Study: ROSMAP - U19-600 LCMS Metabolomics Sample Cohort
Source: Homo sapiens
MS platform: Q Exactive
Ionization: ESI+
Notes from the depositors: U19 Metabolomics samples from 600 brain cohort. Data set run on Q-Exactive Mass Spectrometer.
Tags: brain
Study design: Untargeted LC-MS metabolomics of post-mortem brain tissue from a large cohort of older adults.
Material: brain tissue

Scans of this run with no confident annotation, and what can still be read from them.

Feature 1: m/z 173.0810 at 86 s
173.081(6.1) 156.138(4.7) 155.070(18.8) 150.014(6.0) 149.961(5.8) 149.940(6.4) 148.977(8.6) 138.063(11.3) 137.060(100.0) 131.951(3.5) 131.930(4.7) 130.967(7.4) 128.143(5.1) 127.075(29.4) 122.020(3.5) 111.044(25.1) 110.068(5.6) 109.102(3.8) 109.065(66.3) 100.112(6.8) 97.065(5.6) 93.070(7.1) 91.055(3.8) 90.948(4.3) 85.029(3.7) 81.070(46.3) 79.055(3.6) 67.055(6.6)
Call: C8H13O4+; most likely C8H12O4 as [M+H]+. No structure assigned. Estimated probability 0.81.
Peak formulas, by exact mass: 173.081: C8H13O4+ precursor | 155.070: C8H11O3+ loss of H2O | 137.060: C8H9O2+ loss of 2 H2O | 127.075: C7H11O2+ loss of CH2O2 | 111.044: C6H7O2+ loss of C2H6O2 | 109.065: C7H9O+ loss of CH2O2 + H2O | 97.065: C6H9O+ loss of C2H4O3 | 93.070: C7H9+ loss of CH4O4 | 81.070: C6H9+ loss of C2H4O4 | 67.055: C5H7+ loss of C3H6O4

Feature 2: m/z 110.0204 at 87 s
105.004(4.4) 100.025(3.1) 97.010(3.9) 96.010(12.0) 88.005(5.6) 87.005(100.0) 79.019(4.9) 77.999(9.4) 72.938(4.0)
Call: Probably not a sample metabolite as such: magnesium adduct ion, MgC2H4N3O+. A better scan would help confirm this. Estimated probability 0.89.

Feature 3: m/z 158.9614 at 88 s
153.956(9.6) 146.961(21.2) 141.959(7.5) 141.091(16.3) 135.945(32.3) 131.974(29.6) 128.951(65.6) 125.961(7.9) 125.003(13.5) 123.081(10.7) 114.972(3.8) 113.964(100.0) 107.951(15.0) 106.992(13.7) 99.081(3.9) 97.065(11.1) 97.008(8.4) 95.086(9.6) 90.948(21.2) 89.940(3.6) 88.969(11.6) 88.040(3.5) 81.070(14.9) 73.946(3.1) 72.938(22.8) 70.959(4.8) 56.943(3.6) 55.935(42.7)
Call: Likely inorganic or metal-containing ion. Estimated probability 0.80.

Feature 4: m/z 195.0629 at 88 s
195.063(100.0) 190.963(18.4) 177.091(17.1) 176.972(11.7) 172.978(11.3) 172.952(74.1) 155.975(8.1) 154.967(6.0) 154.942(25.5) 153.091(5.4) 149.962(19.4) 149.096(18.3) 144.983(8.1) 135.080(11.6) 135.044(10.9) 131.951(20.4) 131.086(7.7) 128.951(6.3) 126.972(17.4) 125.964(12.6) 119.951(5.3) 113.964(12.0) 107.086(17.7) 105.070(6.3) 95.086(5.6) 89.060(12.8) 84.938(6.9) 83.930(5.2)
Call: Composition C8H12NaO4+; not identified further. This ion alone may not settle the call. Much of the strong signal is not assigned to this ion.

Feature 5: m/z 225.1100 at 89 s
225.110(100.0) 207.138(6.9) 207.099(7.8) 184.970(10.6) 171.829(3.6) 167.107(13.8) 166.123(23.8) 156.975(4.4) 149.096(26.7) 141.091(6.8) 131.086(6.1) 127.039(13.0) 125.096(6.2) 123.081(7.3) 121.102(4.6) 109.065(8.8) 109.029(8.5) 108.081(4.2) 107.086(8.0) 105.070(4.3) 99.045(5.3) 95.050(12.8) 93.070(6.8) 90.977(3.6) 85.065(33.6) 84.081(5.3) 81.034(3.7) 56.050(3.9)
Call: Precursor loses H2O to 207.099. Fragments with one fitting formula: 141.091 C8H13O2+, 125.096 C8H13O+, 108.081 C7H10N+, 99.045 C5H7O2+, 85.065 C5H9O+, 84.081 C5H10N+. Possible markers: 84.081 (lysine or pipecolate immonium). No confident formula. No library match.

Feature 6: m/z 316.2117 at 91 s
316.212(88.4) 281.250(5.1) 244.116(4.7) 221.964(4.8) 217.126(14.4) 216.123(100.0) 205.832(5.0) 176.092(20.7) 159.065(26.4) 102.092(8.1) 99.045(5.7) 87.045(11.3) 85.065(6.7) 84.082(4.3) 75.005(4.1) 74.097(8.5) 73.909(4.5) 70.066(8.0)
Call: C16H30NO5+; most likely C16H29NO5 as [M+H]+. No structure assigned. Estimated probability 0.72.
Ranked candidates for C16H29NO5 [M+H]+: COC(=O)CCC(=O)OCCN1C(C)(C)CC(O)CC1(C)C: 21% | CC1(C)CC(O)CC(C)(C)N1CCOC(=O)CCCC(=O)O (in silico): 6% | C=C(CC(=O)OC)OOCCN1C(C)(C)CC(O)CC1(C)C: 5% | COC(=O)CCC(=O)OCCN1C(C)(C)CCC(O)C1(C)C: 4% | something else: 64%
Peak formulas, by exact mass: 316.212: C16H30NO5+ precursor | 216.123: C10H18NO4+ loss of C6H12O | 176.092: C7H14NO4+ loss of C9H16O | 159.065: C7H11O4+ loss of C9H19NO | 102.092: C5H12NO+ | 99.045: C5H7O2+ | 87.045: C4H7O2+ | 85.065: C5H9O+ | 84.082: C5H10N+ | 74.097: C4H12N+ | 70.066: C4H8N+

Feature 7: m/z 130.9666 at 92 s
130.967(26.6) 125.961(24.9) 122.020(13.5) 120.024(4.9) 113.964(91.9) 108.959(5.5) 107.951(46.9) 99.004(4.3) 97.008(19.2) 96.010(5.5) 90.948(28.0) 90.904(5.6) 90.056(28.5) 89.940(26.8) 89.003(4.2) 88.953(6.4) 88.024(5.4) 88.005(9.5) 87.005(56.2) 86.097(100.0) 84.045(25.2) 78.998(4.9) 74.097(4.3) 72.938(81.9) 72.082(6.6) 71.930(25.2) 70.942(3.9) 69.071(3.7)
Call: Probably not a sample metabolite as such: iron adduct ion, FeC2H5NO2+. Estimated probability 0.97.

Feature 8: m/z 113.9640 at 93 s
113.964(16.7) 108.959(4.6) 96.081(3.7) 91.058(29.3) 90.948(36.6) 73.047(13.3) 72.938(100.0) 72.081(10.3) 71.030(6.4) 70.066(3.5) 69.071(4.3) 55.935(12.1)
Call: Probably not a sample metabolite as such: iron adduct ion, FeC2H4NO+. Estimated probability 0.97.

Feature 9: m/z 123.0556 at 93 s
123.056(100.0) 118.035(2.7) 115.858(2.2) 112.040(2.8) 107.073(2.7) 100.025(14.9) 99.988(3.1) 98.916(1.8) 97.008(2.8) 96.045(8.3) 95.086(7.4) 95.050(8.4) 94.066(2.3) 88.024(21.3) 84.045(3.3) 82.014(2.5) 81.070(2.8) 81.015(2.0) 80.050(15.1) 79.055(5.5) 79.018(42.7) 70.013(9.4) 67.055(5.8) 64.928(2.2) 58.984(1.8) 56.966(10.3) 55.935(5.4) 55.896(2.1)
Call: [M+H]+ of C6H6N2O, probably Nicotinamide, NC(=O)c1cccnc1.

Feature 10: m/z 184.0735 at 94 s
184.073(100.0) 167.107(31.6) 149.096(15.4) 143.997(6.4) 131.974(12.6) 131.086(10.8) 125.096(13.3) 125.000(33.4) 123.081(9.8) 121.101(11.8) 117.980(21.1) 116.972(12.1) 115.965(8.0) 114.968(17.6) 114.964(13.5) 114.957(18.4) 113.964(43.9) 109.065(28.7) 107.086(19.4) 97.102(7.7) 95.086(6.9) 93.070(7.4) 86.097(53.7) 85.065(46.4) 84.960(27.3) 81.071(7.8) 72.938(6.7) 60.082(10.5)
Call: Ion formula probably C5H15NO4P+.

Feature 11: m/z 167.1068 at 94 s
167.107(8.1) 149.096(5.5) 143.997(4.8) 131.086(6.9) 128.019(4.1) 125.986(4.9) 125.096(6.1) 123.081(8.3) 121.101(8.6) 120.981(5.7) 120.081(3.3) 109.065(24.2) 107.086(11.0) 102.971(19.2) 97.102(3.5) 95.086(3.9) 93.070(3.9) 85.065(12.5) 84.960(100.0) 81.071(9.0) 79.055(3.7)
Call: C10H15O2+; most likely C10H14O2 as [M+H]+. No structure assigned. Much of the strong signal is not assigned to this ion.

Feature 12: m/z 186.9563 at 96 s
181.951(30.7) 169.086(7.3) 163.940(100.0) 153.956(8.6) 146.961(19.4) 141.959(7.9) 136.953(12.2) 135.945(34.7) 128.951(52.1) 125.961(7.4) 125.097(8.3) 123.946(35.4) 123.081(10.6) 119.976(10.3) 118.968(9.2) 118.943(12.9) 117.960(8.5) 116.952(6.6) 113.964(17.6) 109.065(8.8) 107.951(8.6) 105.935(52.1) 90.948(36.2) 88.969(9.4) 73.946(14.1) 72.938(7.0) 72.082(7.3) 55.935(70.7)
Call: Likely inorganic or metal-containing ion. Estimated probability 0.80.

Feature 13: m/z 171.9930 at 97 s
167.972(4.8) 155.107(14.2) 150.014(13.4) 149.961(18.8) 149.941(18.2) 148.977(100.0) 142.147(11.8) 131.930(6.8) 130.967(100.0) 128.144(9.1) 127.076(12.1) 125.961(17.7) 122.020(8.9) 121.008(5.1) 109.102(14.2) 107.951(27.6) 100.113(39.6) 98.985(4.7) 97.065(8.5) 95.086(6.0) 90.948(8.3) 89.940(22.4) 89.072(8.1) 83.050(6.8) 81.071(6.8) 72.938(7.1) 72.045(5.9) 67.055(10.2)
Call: Likely inorganic or metal-containing ion. Estimated probability 0.80.

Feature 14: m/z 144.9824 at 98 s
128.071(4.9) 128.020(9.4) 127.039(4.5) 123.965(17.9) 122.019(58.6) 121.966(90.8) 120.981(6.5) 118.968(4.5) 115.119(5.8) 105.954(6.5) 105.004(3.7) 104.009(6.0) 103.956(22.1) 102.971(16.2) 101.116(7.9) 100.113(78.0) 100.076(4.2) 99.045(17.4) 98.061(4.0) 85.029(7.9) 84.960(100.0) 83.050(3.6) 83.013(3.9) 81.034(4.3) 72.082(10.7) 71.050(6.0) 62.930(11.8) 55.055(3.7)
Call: Likely inorganic or metal-containing ion. Estimated probability 0.80.

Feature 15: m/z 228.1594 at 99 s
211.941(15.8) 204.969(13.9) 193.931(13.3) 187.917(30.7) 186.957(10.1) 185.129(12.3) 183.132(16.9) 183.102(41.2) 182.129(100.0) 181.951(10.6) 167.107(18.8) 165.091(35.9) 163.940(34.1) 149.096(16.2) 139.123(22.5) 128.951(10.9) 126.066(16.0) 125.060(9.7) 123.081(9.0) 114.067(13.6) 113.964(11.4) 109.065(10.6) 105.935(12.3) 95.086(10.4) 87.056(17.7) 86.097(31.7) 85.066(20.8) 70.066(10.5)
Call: Ion formula probably C12H22NO3+.

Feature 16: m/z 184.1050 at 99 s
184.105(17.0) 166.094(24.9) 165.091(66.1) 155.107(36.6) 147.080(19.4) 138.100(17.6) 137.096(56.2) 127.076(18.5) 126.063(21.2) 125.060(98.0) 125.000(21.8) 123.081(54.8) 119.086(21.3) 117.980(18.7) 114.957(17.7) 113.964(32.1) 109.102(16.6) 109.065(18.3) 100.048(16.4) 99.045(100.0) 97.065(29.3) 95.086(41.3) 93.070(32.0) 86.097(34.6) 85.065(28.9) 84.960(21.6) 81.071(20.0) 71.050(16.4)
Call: Fragments with one fitting formula: 109.102 C8H13+, 86.097 C5H12N+, 85.065 C5H9O+. No confident formula. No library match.

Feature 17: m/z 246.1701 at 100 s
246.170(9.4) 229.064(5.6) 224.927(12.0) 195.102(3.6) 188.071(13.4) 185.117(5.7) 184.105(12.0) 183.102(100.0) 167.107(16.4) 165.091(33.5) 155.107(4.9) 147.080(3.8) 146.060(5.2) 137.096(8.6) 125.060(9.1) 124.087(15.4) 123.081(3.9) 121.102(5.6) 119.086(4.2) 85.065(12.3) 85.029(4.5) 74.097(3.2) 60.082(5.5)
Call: C12H24NO4+; most likely C12H20O4 as [M+NH4]+. No structure assigned. Estimated probability 0.83.
Peak formulas, by exact mass: 246.170: C12H24NO4+ precursor | 185.117: C10H17O3+ loss of C2H7NO | 183.102: C10H15O3+ loss of C2H9NO | 167.107: C10H15O2+ loss of C2H9NO2 | 165.091: C10H13O2+ loss of C2H11NO2 | 155.107: C9H15O2+ loss of C3H9NO2 | 137.096: C9H13O+ loss of C3H11NO3 | 125.060: C7H9O2+ loss of C5H15NO2 | 121.102: C9H13+ loss of C3H11NO4 | 119.086: C9H11+ loss of C3H13NO4 | 85.065: C5H9O+ loss of C7H15NO3 | 85.029: C4H5O2+ loss of C8H19NO2

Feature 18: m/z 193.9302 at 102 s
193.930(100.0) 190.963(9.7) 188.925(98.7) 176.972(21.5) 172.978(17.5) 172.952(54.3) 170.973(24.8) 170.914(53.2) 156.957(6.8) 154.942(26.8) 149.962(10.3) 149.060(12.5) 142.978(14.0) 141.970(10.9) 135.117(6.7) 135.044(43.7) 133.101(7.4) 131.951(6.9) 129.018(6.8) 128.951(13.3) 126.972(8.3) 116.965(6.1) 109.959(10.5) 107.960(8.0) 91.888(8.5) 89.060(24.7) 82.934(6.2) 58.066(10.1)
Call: Likely inorganic or metal-containing ion. Estimated probability 0.80.

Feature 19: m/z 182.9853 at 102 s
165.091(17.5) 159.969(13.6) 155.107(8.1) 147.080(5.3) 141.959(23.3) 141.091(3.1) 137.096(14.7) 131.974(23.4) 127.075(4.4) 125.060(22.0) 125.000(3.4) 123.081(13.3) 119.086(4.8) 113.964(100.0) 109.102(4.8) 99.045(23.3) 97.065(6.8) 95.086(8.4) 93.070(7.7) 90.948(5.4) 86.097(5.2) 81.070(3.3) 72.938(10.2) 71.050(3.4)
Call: Probably not a sample metabolite as such: iron adduct ion, FeC5H7N2O2+. Estimated probability 0.93.
